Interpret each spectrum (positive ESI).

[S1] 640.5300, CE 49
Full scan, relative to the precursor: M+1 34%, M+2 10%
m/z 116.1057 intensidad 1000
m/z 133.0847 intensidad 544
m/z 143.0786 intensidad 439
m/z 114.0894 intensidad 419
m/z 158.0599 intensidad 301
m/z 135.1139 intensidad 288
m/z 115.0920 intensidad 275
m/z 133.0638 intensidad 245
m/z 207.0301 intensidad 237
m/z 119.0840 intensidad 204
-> Small ions: 119.0840 C9H11+. Elutes at 1002 s.

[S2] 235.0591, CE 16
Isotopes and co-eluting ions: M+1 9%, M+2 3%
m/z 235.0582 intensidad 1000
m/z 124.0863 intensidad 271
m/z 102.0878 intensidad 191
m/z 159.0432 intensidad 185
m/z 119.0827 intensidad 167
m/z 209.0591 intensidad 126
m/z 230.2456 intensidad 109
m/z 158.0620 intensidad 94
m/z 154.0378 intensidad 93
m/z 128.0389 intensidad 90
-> Unassigned. Elutes at 1004 s.

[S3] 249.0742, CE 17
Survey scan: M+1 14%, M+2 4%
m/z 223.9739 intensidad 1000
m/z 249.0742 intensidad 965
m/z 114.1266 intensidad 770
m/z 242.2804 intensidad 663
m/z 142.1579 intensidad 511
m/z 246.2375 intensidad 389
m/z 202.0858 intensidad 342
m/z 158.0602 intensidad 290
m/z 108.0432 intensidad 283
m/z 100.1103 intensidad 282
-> Small ions: 100.1103 C6H14N+. Elutes at 1004 s.

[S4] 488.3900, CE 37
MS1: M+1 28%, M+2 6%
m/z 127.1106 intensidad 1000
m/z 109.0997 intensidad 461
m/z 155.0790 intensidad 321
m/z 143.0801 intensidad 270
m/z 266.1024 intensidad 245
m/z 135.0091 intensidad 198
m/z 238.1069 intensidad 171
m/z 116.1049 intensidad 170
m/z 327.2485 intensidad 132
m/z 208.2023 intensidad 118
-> The ion is C27H54NO6+. This scan alone may not settle the call. Elutes at 1005 s.

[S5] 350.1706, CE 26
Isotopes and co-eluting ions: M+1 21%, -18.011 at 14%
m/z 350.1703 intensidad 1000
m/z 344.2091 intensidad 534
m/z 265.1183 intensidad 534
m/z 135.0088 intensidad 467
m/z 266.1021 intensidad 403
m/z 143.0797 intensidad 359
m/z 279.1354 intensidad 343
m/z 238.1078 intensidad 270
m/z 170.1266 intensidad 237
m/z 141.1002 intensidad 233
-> Small ions: 170.1266 C8H16N3O+, 143.0797 C6H11N2O2+. Elutes at 1008 s.

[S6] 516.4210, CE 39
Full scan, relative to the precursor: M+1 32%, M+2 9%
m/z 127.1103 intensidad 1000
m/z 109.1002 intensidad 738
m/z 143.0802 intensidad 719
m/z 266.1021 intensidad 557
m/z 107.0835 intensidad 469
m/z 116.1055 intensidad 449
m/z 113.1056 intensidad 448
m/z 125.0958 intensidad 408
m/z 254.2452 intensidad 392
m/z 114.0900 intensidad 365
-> Small ions: 143.0802 C6H11N2O2+, 125.0958 C8H13O+, 113.1056 C6H13N2+, 109.1002 C8H13+. Elutes at 1009 s.

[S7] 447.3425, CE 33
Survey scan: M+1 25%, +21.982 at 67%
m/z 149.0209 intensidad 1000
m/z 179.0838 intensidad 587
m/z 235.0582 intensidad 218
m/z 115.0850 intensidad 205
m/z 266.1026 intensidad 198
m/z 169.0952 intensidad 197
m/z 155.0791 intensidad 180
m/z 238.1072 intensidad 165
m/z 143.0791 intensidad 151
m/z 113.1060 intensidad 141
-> Ion formula probably C28H47O4+. Much of the strong signal is not assigned to this ion. Elutes at 1010 s.

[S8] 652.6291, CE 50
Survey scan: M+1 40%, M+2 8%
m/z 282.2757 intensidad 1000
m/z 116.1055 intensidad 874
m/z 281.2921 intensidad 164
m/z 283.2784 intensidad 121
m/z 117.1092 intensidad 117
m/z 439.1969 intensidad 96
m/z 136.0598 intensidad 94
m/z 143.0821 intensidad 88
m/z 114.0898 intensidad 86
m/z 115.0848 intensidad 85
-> Small ions: 115.0848 C5H11N2O+. Elutes at 1012 s.

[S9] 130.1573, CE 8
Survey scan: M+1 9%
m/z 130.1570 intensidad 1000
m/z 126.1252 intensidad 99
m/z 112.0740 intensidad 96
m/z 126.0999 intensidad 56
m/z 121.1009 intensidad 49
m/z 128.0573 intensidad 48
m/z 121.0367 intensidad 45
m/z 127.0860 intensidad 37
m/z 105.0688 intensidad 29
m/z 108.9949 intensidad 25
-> Unassigned. Elutes at 1018 s.

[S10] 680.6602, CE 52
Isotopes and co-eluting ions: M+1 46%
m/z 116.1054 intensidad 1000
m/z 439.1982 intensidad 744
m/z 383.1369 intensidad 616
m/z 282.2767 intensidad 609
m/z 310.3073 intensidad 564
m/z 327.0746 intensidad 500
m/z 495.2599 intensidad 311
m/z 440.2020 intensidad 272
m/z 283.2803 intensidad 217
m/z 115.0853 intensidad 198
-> Small ions: 115.0853 C5H11N2O+. Elutes at 1020 s.

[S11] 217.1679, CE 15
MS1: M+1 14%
m/z 217.1677 intensidad 1000 [precursor]
m/z 160.1106 intensidad 163 [C11H14N+ (C3H7N lost)]
m/z 134.0955 intensidad 90 [C9H12N+ (C5H9N lost)]
m/z 176.0723 intensidad 41
m/z 159.0441 intensidad 34
m/z 122.0951 intensidad 32 [C8H12N+ (C6H9N lost)]
m/z 146.0938 intensidad 27
m/z 145.0878 intensidad 26 [C10H11N+•]
m/z 121.0290 intensidad 26
m/z 161.1126 intensidad 20
-> Ion formula probably C14H21N2+. This spectrum alone may not be enough to confirm it. Elutes at 1024 s.

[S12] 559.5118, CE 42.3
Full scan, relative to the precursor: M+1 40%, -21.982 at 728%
m/z 310.3076 intensidad 1000 [C20H40NO+]
m/z 282.2765 intensidad 929 [C18H36NO+]
m/z 283.2797 intensidad 189
m/z 311.3105 intensidad 181
m/z 281.2914 intensidad 111 [C18H37N2+]
m/z 309.3229 intensidad 92 [C20H41N2+]
m/z 559.5096 intensidad 33 [precursor]
-> [M+Na]+ of C34H68N2O2; a weak lead is N-[2-(hexadecanoylamino)ethyl]hexadecanamide, CCCCCCCCCCCCCCCC(=O)NCCNC(=O)CCCCCCCCCCCCCCC or something close to it. Class: Fatty Acyls. Another ion of the same compound would help confirm this. Elutes at 1025 s.

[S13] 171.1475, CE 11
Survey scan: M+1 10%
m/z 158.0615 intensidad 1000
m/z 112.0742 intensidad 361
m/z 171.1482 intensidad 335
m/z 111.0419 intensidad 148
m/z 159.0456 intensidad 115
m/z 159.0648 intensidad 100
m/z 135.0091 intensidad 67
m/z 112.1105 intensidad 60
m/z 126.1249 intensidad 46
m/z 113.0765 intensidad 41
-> Precursor loses C3H9N to 112.0742. Small ions: 112.1105 C7H14N+. Elutes at 1026 s.

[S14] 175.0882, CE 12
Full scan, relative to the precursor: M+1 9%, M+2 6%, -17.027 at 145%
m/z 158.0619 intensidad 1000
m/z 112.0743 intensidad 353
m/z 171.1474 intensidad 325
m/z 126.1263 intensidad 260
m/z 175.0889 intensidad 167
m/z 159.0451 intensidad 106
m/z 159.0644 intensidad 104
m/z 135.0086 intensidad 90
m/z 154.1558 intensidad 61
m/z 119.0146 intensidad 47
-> Precursor loses NH3 to 158.0619. Elutes at 1029 s.

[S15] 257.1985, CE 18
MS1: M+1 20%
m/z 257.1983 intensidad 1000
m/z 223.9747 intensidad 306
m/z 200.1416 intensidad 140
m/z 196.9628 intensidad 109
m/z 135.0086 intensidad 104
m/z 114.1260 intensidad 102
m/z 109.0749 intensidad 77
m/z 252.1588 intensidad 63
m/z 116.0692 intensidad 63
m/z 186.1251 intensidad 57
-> Small ions: 114.1260 C7H16N+, 109.0749 C6H9N2+. Elutes at 1029 s.

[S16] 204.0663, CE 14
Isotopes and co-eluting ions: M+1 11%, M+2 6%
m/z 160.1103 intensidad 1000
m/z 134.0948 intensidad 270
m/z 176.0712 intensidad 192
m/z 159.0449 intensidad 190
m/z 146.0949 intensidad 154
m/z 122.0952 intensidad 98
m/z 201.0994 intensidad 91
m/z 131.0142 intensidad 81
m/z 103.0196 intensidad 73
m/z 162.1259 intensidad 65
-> Precursor loses CO to 176.0712, CH3NO to 159.0449. Small ions: 122.0952 C8H12N+. Elutes at 1036 s.

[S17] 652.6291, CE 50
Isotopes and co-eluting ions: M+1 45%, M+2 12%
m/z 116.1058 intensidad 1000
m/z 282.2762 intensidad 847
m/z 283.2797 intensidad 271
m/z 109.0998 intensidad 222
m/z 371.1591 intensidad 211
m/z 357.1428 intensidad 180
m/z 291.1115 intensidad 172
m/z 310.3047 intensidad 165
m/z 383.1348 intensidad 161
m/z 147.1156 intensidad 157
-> Small ions: 147.1156 C11H15+, 109.0998 C8H13+. Elutes at 1037 s.

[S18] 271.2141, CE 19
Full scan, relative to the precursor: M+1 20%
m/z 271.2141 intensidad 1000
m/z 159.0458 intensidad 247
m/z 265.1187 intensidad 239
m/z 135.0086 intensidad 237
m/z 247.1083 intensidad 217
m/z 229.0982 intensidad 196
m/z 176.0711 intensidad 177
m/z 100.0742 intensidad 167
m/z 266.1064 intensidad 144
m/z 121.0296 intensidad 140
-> Unassigned. Elutes at 1037 s.

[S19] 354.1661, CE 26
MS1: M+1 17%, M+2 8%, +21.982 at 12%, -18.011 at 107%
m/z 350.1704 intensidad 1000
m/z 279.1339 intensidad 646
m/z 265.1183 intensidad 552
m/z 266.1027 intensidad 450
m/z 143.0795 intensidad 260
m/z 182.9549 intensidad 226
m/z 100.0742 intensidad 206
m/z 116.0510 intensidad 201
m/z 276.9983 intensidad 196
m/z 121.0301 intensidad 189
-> Precursor loses C2H5NO2 to 279.1339. Small ions: 143.0795 C6H11N2O2+. Elutes at 1037 s.

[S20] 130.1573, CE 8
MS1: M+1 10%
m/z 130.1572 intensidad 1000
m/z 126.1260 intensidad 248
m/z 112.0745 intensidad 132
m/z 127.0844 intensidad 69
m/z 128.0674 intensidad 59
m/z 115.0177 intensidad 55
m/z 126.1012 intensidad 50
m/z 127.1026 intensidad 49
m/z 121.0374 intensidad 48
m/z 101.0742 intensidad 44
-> Unassigned. Elutes at 1040 s.

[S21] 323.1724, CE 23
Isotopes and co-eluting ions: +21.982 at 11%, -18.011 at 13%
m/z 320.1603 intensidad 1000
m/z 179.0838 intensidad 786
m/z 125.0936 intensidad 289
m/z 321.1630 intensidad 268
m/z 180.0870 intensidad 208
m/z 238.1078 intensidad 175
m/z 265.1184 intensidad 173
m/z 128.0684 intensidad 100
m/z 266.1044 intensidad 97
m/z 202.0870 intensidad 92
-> No annotation. Elutes at 1041 s.

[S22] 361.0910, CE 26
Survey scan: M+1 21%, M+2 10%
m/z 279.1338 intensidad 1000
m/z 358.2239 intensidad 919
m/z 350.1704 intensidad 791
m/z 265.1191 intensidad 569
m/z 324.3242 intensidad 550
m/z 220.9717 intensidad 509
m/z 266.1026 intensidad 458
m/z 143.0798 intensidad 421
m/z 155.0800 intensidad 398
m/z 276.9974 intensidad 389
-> Small ions: 143.0798 C6H11N2O2+. Elutes at 1041 s.

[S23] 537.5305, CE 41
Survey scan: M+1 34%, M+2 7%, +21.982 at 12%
m/z 282.2766 intensidad 1000 [C18H36NO+]
m/z 283.2798 intensidad 215
m/z 281.2918 intensidad 100 [C18H37N2+]
m/z 143.0801 intensidad 40
-> [M+H]+ of C34H68N2O2; a weak lead is N-[2-(hexadecanoylamino)ethyl]hexadecanamide, CCCCCCCCCCCCCCCC(=O)NCCNC(=O)CCCCCCCCCCCCCCC or something close to it. Class: Fatty Acyls. Elutes at 1043 s.
Possible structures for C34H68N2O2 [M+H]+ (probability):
  N-[2-(hexadecanoylamino)ethyl]hexadecanamide, CCCCCCCCCCCCCCCC(=O)NCCNC(=O)CCCCCCCCCCCCCCC (65%)
  other (35%)

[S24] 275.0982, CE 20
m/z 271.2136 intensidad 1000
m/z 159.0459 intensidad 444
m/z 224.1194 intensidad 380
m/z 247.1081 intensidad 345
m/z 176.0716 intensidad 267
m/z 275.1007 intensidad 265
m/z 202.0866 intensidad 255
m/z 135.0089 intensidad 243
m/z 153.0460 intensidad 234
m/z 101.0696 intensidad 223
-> Small ions: 101.0696 C4H9N2O+. Elutes at 1048 s.

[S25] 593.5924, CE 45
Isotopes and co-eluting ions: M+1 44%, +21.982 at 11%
m/z 310.3072 intensidad 1000 [C20H40NO+]
m/z 311.3102 intensidad 200
m/z 371.1579 intensidad 115
m/z 309.3213 intensidad 113
m/z 282.2759 intensidad 66 [C18H36NO+]
m/z 221.0211 intensidad 50
m/z 109.0993 intensidad 49
m/z 587.5414 intensidad 48
m/z 235.0553 intensidad 45
m/z 143.0778 intensidad 44
-> Ion C38H77N2O2+, likely [M+H]+ of C38H76N2O2; structure open. Elutes at 1049 s.
Possible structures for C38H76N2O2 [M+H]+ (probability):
  N-(2-aminoethyl)-N-octadecanoyloctadecanamide, CCCCCCCCCCCCCCCCCC(=O)N(CCN)C(=O)CCCCCCCCCCCCCCCCC (8%)
  CCCCCCCCCCCCCCCCCC(=O)NCCNC(=O)CCCCCCCCCCCCCCCCC (7%)
  other (85%)

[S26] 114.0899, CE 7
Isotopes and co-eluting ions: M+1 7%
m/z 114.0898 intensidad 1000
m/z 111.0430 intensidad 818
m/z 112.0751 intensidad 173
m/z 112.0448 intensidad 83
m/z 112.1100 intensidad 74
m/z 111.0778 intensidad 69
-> Ion formula probably C6H12NO+. May be an in-source fragment. Elutes at 1049 s.

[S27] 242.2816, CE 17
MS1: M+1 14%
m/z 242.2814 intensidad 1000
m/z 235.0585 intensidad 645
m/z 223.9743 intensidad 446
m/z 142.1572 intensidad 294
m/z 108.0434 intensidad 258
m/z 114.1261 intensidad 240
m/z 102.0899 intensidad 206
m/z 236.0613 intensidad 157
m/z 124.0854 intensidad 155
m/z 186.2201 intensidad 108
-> Ion formula probably C16H36N+. Much of the strong signal is not assigned to this ion. Elutes at 1049 s.

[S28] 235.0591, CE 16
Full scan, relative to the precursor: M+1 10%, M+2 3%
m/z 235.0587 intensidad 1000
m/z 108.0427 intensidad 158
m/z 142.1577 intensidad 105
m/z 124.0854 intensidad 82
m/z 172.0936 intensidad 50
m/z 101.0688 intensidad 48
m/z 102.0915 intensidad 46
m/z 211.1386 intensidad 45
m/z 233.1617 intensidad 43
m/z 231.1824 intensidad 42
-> Small ions: 124.0854 C6H10N3+. Elutes at 1051 s.

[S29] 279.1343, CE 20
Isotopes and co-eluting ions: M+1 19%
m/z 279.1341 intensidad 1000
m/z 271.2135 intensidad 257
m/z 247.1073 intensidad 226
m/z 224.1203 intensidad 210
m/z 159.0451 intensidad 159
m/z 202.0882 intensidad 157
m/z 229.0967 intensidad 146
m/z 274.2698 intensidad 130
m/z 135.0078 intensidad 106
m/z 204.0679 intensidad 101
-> Precursor loses CH4O to 247.1073. Elutes at 1053 s.

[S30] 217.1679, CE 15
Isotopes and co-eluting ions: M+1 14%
m/z 217.1678 intensidad 1000 [precursor]
m/z 160.1107 intensidad 262 [C11H14N+ (C3H7N lost)]
m/z 134.0948 intensidad 70 [C9H12N+ (C5H9N lost)]
m/z 146.0932 intensidad 38
m/z 161.1158 intensidad 34
m/z 145.0864 intensidad 29
m/z 159.0453 intensidad 22
m/z 122.0941 intensidad 22
m/z 200.1398 intensidad 18
m/z 108.0439 intensidad 16
-> Ion formula probably C14H21N2+. This spectrum alone may not be enough to confirm it. Elutes at 1060 s.

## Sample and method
Sample origin: Homo sapiens
Acquired on: Agilent 6550 QTOF
Material: follicular fluid
Method: HILIC positive mode
Sample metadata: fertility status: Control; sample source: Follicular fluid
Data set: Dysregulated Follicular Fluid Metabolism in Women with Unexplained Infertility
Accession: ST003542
